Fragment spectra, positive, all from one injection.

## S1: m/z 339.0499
strong (>30%): 285.0395 [C15H9O6+ (C3H2O lost)]
medium (5-30%): 220.9675 303.0506 339.0475 [C18H11O7+ (precursor)]
weak (<5%): 60.9009 113.1285
Tentative composition C18H11O7+. This scan alone may not settle the call. tR 130 s.

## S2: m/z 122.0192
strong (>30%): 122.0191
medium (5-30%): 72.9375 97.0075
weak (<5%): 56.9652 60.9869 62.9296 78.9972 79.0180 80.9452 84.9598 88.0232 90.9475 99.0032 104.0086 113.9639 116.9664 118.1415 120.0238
Precursor loses H2O to 104.0086. No formula scored well. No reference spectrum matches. tR 947 s.

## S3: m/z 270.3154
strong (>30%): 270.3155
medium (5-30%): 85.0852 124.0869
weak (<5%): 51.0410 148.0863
Tentative composition C18H40N+. tR 840 s.

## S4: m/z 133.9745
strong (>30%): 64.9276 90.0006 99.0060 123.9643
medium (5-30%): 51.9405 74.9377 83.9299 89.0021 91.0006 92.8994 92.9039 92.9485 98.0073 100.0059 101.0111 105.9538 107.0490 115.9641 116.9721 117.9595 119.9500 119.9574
Likely inorganic or metal-containing ion. tR 365 s.

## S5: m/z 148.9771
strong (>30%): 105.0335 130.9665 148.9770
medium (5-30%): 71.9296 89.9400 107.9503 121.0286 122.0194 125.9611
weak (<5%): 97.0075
Reads as iron adduct ion (FeC2H7NO3+). tR 440 s.

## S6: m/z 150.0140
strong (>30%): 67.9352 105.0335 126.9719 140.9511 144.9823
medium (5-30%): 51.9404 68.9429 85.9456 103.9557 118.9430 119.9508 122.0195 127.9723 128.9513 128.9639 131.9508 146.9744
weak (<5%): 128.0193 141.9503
Likely inorganic or metal-containing ion. tR 857 s.

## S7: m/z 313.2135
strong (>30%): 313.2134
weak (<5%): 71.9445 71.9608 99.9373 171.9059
Tentative composition C16H29N2O4+. This scan alone may not settle the call. tR 159 s.

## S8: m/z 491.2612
strong (>30%): 391.2448 [C21H36NaO5+ (C4H4O3 lost)] 491.2606 [C25H40NaO8+ (precursor)]
medium (5-30%): 69.0696 [C5H9+] 98.1010 358.3316 437.4677
Tentative composition C25H40NaO8+. tR 153 s.

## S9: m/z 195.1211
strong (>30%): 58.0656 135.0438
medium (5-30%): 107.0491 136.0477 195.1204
Tentatively (4-carboxyphenyl)methyl-trimethylazanium, C[N+](C)(C)Cc1ccc(C(=O)O)cc1 (C11H16NO2, [M]+). What was isolated is the M+1 isotope of that ion. tR 922 s.

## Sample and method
Instrument: Q Exactive
Run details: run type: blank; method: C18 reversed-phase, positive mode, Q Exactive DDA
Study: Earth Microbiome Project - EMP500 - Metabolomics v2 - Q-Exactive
